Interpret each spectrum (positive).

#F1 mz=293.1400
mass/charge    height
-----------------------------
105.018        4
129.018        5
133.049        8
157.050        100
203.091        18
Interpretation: Ranked ion formulas (unconfirmed): C16H21O5+ (score 0.34, explains 88%). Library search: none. Retention 6.8 min.

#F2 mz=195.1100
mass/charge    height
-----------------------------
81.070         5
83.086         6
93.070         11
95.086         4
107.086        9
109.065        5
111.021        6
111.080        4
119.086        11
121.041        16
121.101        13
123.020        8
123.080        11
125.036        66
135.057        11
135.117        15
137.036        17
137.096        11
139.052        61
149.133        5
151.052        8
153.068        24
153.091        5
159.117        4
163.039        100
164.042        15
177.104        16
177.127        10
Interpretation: Low-mass fragments fit 83.086 C6H11+, 81.070 C6H9+. No formula scored well. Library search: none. Retention 6.8 min.

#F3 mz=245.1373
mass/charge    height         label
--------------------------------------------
83.049         10             C5H7O+
93.070         4              C7H9+
95.086         4              C7H11+
101.060        38             C5H9O2+
111.044        57             C6H7O2+
112.047        4
113.060        3
119.086        2
129.055        30             C6H9O3+
130.058        3
135.080        11             C9H11O+
139.075        3
141.091        2
147.065        10             C6H11O4+ (loss of C6H10O)
147.117        4
151.112        3
153.091        9              C9H13O2+ (loss of C3H8O3)
165.128        3
169.086        6              C9H13O3+ (loss of C3H8O2)
179.107        8              C11H15O2+ (loss of CH6O3)
181.086        23             C10H13O3+ (loss of C2H8O2)
182.089        3
187.096        100            C9H15O4+ (loss of C3H6O)
188.100        15
199.096        4              C10H15O4+ (loss of C2H6O)
211.133        3
229.144        10
245.137        10             C12H21O5+ precursor
Interpretation: Tentative composition C12H21O5+. A better scan would help confirm this. Retention 6.8 min.

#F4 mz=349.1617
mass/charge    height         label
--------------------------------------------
95.049         4              C6H7O+
95.085         3              C7H11+
109.065        3              C7H9O+
113.060        3              C6H9O2+
119.086        5              C9H11+
121.101        2              C9H13+
123.080        4              C8H11O+
133.101        3              C10H13+
137.060        3              C8H9O2+
137.096        5              C9H13O+
151.075        4              C9H11O2+
157.101        2              C12H13+
159.116        3              C12H15+
165.091        5              C10H13O2+
173.081        3              C8H13O4+
173.096        3              C12H13O+
201.112        3              C10H17O4+
215.128        4              C11H19O4+
257.154        3              C17H21O2+ (loss of H5NaO4)
285.148        3
287.164        3              C16H24NaO3+ (loss of CH2O3)
303.159        3
313.143        2
315.159        2
331.153        4              C17H24NaO5+ (loss of H2O)
331.191        3
333.169        3
349.162        100            C17H26NaO6+ precursor
Interpretation: Tentative composition C17H26NaO6+. Retention 6.9 min.

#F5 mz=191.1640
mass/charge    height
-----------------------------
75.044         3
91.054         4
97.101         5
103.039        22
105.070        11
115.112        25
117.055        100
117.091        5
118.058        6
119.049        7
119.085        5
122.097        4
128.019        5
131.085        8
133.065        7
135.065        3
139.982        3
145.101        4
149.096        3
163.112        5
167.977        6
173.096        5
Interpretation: Tentative composition C10H23O3+. A better scan would help confirm this. Much of the strong signal is not assigned to this ion. Retention 6.9 min.

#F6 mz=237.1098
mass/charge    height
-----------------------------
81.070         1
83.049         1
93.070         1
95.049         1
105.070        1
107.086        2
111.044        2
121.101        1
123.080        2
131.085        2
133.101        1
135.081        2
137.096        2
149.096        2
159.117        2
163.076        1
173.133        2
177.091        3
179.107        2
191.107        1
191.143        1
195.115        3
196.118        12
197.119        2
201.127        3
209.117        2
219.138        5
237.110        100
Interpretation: The ion is C11H18NaO4+. This ion alone may not settle the call. Retention 6.9 min.

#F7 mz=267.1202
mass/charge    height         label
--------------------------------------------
81.070         3              C6H9+
93.070         2              C7H9+
95.049         5              C6H7O+
99.044         3              C5H7O2+
107.086        3              C8H11+
109.065        3              C7H9O+
113.060        3              C6H9O2+
119.085        3              C9H11+
131.086        2              C10H11+
133.101        3              C10H13+
135.080        3              C9H11O+
149.096        2              C10H13O+
151.075        6              C9H11O2+
161.133        3
171.117        3
175.111        2              C12H15O+ (loss of H5NaO4)
189.091        2              C12H13O2+ (loss of H7NaO3)
189.127        4
193.087        3              C11H13O3+ (loss of CH7NaO2)
203.143        4
213.128        3
217.123        2
221.153        4
231.138        6
235.132        3
249.149        12
250.152        3
267.120        100            C12H20NaO5+ precursor
Interpretation: Tentative composition C12H20NaO5+. Retention 6.9 min.

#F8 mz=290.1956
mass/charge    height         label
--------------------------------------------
95.049         12             C6H7O+
95.086         10             C7H11+
97.065         8              C6H9O+
107.086        7              C8H11+
109.065        7              C7H9O+
111.081        6              C7H11O+
115.039        6              C5H7O3+
115.075        100            C6H11O2+
116.079        9
119.086        8              C9H11+
121.101        7              C9H13+
123.080        10             C8H11O+
129.091        12             C7H13O2+
133.101        6              C10H13+
137.096        6              C9H13O+
141.091        12             C8H13O2+
145.101        6              C11H13+
159.117        8              C12H15+
177.128        7              C12H17O+
187.112        7              C13H15O+
201.112        8              C10H17O4+ (loss of C4H11NO)
205.123        7              C13H17O2+ (loss of CH11NO3)
231.138        9
245.153        9
249.148        6
255.158        10             C14H23O4+ (loss of H2O + NH3)
259.116        10
273.152        8
Interpretation: Tentative composition C14H28NO5+. Retention 6.9 min.

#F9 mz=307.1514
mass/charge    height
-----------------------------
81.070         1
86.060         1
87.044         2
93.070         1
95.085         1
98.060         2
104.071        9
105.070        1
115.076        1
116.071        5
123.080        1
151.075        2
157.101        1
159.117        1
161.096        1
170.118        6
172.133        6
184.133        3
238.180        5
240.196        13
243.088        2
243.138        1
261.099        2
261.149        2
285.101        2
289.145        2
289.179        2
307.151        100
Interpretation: Tentative composition C15H24NaO5+. A better scan would help confirm this. Retention 6.9 min.

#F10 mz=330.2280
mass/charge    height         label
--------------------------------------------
81.070         29             C6H9+
93.070         25             C7H9+
95.049         26             C6H7O+
95.086         47             C7H11+
97.065         21             C6H9O+
107.086        28             C8H11+
109.101        31             C8H13+
111.080        22             C7H11O+
119.086        32             C9H11+
123.080        30             C8H11O+
127.075        22             C7H11O2+
133.101        22             C10H13+
135.080        21             C9H11O+
135.117        21             C10H15+
137.060        32             C8H9O2+
137.096        24             C9H13O+
141.091        39             C8H13O2+
148.076        53             C9H10NO+
180.102        100            C10H14NO2+
203.106        23
208.097        71
235.132        26             C14H19O3+ (loss of C3H13NO2)
259.168        24             C17H23O2+ (loss of H9NO3)
263.128        24
277.179        51             C17H25O3+ (loss of 2 H2O + NH3)
285.148        26
295.154        29
295.190        22             C17H27O4+ (loss of H2O + NH3)
Interpretation: Tentative composition C17H32NO5+. Retention 7.0 min.

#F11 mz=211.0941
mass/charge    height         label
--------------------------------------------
79.054         12             C6H7+
81.070         54             C6H9+
83.049         5              C5H7O+
91.054         28             C7H7+
93.070         12             C7H9+
95.049         7              C6H7O+
95.086         12             C7H11+
97.065         14             C6H9O+
105.070        38             C8H9+
107.086        14             C8H11+
109.065        12             C7H9O+
119.086        38             C9H11+ (loss of H5NaO4)
121.101        22
123.081        6              C8H11O+ (loss of CH5NaO3)
123.117        31
129.070        9
131.086        5
133.101        17
147.117        100
148.120        16
149.096        5
151.112        16
157.101        27
165.128        26
175.112        24
179.107        9
193.122        9
211.094        17             C9H16NaO4+ precursor
Interpretation: Tentative composition C9H16NaO4+. Retention 7.0 min.

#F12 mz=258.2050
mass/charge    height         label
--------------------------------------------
81.070         36             C6H9+
93.070         25             C7H9+
95.086         83             C7H11+
99.044         40             C5H7O2+
107.085        21             C8H11+
109.065        19             C7H9O+
109.101        21             C8H13+
111.044        37             C6H7O2+
113.060        24             C6H9O2+
119.085        17             C9H11+
121.101        33             C9H13+
123.080        25             C8H11O+
131.085        17             C10H11+
135.117        27             C10H15+
139.112        36             C9H15O+
141.091        37             C8H13O2+
145.101        28             C11H13+
149.097        26
163.112        67             C11H15O+ (loss of C3H13NO2)
167.107        39
173.097        19
181.122        59             C11H17O2+ (loss of C3H11NO)
191.107        69
205.123        25
209.117        68
223.133        56
227.128        100
241.142        26
Interpretation: Tentative composition C14H28NO3+. Retention 7.0 min.

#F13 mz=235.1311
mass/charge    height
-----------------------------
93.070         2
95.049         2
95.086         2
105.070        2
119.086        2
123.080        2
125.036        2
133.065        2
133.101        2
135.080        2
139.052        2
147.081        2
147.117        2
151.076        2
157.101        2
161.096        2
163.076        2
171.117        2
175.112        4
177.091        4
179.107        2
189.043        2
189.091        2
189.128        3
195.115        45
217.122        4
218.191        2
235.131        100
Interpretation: The ion is C12H20NaO3+. This ion alone may not settle the call. Retention 7.0 min.

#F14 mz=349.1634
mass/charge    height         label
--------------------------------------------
81.070         3              C6H9+
95.049         3              C6H7O+
105.070        3              C8H9+
107.085        3              C8H11+
115.039        5              C5H7O3+
119.086        3              C9H11+
123.080        5              C8H11O+
127.076        4              C7H11O2+
129.055        3              C6H9O3+
133.101        3              C10H13+
137.060        4              C8H9O2+
151.076        12             C9H11O2+
159.117        3              C12H15+
173.081        7              C8H13O4+
183.102        5              C10H15O3+
201.112        4              C10H17O4+
215.128        4              C11H19O4+
257.128        5
271.133        3              C17H19O3+ (loss of C2H6O3)
285.124        7
287.163        3              C18H23O3+ (loss of CH2O3)
303.159        3              C18H23O4+ (loss of CH2O2)
313.180        3
317.135        3
331.159        5
331.184        5
333.169        3
349.163        100            C19H25O6+ precursor
Interpretation: Tentative composition C19H25O6+. Retention 7.0 min.

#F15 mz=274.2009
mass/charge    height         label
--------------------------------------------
81.070         44             C6H9+
93.070         34             C7H9+
95.086         48             C7H11+
97.065         26             C6H9O+
107.086        27             C8H11+
109.102        36             C8H13+
111.044        40             C6H7O2+
115.075        57             C6H11O2+
119.086        43             C9H11+
121.101        44             C9H13+
129.055        29             C6H9O3+
129.091        28             C7H13O2+
136.075        32             C8H10NO+
137.096        41             C9H13O+
139.112        70             C9H15O+
143.070        55             C7H11O3+
147.117        29             C11H15+
161.081        42             C7H13O4+
161.133        27             C12H17+
165.091        41
175.148        39             C13H19+ (loss of CH9NO4)
189.127        28             C13H17O+ (loss of CH11NO3)
197.117        30             C11H17O3+ (loss of C3H11NO)
207.138        43             C13H19O2+ (loss of CH9NO2)
221.155        32
229.122        30
239.165        100            C14H23O3+ (loss of H2O + NH3)
256.206        48
Interpretation: Tentative composition C14H28NO4+. Retention 7.0 min.

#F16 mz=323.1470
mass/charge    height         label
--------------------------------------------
93.070         1              C7H9+
95.049         1              C6H7O+
95.086         1              C7H11+
101.060        4              C5H9O2+
107.086        1              C8H11+
109.065        1              C7H9O+
119.086        1              C9H11+
123.081        1              C8H11O+
131.085        1              C10H11+
135.081        1              C9H11O+
145.101        1              C11H13+
151.075        2              C9H11O2+
159.117        1              C12H15+
203.106        1              C13H15O2+
209.081        1              C11H13O4+
231.138        1              C15H19O2+ (loss of H5NaO4)
245.154        1
259.085        8
259.167        1
260.089        1
263.127        1
277.096        2
287.163        1
305.137        2              C15H22NaO5+ (loss of H2O)
305.175        3
306.176        1
307.154        1
323.147        100            C15H24NaO6+ precursor
Interpretation: Tentative composition C15H24NaO6+. Retention 7.0 min.

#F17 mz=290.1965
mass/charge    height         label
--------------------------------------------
81.070         14             C6H9+
93.070         14             C7H9+
95.085         23             C7H11+
97.065         12             C6H9O+
107.086        19             C8H11+
109.102        13             C8H13+
119.085        17             C9H11+
121.101        20             C9H13+
123.080        12             C8H11O+
135.080        13             C9H11O+
137.096        16             C9H13O+
145.101        12             C11H13+
153.091        12             C9H13O2+
157.101        12             C12H13+
159.117        15             C12H15+
167.143        24             C11H19O+
177.127        12             C12H17O+
185.133        14
195.137        25             C12H19O2+ (loss of C2H9NO3)
209.153        14             C13H21O2+ (loss of CH7NO3)
219.139        14             C14H19O2+ (loss of H9NO3)
227.164        25             C13H23O3+ (loss of CH5NO2)
231.138        12
237.148        32             C14H21O3+ (loss of 2 H2O + NH3)
245.152        15
255.159        100            C14H23O4+ (loss of H2O + NH3)
256.162        19
273.148        18
Interpretation: Tentative composition C14H28NO5+. Retention 7.0 min.

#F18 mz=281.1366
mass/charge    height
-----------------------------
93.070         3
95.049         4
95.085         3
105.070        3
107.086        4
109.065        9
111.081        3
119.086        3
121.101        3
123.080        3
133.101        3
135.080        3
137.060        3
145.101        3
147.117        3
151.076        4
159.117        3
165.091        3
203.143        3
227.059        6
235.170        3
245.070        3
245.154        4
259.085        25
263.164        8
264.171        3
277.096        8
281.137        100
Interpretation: The ion is C13H22NaO5+. This ion alone may not settle the call. Retention 7.0 min.

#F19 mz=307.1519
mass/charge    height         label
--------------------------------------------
95.086         3              C7H11+
105.070        2              C8H9+
107.085        3              C8H11+
109.065        2              C7H9O+
115.075        2              C6H11O2+
119.085        3              C9H11+
123.080        2              C8H11O+
133.101        3              C10H13+
145.102        3              C11H13+
149.096        2              C10H13O+
151.076        4              C9H11O2+
159.080        2              C11H11O+
161.096        2              C11H13O+
173.096        2              C12H13O+
177.091        2              C11H13O2+
187.112        2              C13H15O+
205.086        2              C12H13O3+
223.096        2              C12H15O4+ (loss of C3H9NaO)
229.123        2              C15H17O2+ (loss of H7NaO3)
233.117        2              C14H17O3+ (loss of CH7NaO2)
243.138        2
259.073        3
261.148        2              C14H22NaO3+ (loss of CH2O2)
267.120        2              C12H20NaO5+ (loss of C3H4)
271.169        2
289.144        3
289.179        4
307.151        100            C15H24NaO5+ precursor
Interpretation: Tentative composition C15H24NaO5+. Retention 7.0 min.

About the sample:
Source given for the study: environmental samples
Mass spectrometer: Q Exactive
Preparation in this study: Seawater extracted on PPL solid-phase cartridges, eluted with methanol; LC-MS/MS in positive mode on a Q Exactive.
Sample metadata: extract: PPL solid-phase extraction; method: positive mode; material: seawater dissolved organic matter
Dataset: Marine DOM Hawaii K-Bay Survey
Accession: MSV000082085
